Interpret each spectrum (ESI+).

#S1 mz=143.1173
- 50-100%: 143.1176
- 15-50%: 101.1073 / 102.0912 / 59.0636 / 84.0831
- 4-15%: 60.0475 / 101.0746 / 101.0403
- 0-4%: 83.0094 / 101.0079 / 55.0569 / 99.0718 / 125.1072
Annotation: Ion formula C7H15N2O+; adduct and structure open. RT 231 s.

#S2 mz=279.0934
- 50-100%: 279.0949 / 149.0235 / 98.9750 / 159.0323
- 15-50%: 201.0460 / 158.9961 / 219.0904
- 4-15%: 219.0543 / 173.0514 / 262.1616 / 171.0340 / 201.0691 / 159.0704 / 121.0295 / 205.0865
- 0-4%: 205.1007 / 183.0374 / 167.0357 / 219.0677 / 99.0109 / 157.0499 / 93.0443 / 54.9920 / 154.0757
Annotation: Ion formula C18H16OP+; adduct and structure open. Much of the strong signal is not assigned to this ion. RT 241 s.

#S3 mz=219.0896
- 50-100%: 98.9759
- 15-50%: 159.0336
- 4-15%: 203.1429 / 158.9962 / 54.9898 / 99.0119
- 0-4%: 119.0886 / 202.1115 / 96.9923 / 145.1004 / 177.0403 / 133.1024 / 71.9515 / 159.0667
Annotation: Reads as metal adduct ion. RT 244 s.

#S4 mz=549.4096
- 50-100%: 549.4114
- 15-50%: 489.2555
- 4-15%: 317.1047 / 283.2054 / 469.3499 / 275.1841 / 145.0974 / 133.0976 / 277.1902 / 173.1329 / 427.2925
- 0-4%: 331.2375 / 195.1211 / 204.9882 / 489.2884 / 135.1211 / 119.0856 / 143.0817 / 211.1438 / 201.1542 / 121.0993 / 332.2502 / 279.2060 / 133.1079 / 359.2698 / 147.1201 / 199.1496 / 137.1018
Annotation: Low-mass fragments fit 173.1329 C13H17+, 119.0856 C9H11+. No formula scored well. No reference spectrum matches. RT 278 s.

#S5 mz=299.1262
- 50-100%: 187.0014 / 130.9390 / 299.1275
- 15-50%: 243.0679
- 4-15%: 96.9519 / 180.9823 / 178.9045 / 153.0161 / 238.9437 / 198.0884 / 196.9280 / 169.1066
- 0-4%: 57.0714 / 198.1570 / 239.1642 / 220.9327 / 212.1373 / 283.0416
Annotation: Tentative composition C12H28O2PS2+. A better scan would help confirm this. RT 296 s.
Assigned peaks: 96.9519: H2O2PS+; 130.9390: H4O2PS2+; 187.0014: C4H12O2PS2+; 299.1275: C12H28O2PS2+ (precursor)

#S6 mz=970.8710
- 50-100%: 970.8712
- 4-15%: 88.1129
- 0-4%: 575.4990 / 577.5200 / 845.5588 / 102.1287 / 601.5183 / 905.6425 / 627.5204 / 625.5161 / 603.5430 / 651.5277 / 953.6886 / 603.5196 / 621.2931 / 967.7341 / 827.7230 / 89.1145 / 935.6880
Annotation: Low-mass fragments fit 102.1287 C6H16N+, 88.1129 C5H14N+. No formula scored well. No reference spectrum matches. RT 621 s.

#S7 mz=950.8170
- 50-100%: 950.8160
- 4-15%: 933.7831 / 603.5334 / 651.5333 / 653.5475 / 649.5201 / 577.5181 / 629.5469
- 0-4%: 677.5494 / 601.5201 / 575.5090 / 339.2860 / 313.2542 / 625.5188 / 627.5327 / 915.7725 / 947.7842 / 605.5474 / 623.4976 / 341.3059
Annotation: Ion formula C61H108NO6+; adduct and structure open. Likely class: Glycerolipids. RT 625 s.
Assigned peaks: 313.2542: C22H33O+; 341.3059: C21H41O3+; 577.5181: C37H69O4+; 601.5201: C39H69O4+; 603.5334: C39H71O4+; 605.5474: C39H73O4+; 625.5188: C41H69O4+; 627.5327: C41H71O4+; 629.5469: C41H73O4+; 649.5201: C43H69O4+; 651.5333: C43H71O4+; 653.5475: C43H73O4+; 677.5494: C45H73O4+; 950.8160: C61H108NO6+ (precursor)

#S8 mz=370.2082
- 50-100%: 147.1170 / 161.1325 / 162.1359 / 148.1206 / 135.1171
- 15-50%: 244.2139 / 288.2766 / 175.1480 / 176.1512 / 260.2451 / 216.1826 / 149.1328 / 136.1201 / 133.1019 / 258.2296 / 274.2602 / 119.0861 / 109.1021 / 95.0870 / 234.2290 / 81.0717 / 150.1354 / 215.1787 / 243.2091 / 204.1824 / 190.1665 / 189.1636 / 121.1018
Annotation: Low-mass fragments fit 161.1325 C12H17+, 149.1328 C11H17+, 147.1170 C11H15+, 135.1171 C10H15+, 133.1019 C10H13+, 121.1018 C9H13+, 119.0861 C9H11+, 109.1021 C8H13+. No formula scored well. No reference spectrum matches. RT 645 s.

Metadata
Sample origin: Homo sapiens
Study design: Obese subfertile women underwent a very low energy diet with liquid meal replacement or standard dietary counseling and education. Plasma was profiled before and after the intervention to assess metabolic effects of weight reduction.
Sample metadata: material: plasma
Dataset: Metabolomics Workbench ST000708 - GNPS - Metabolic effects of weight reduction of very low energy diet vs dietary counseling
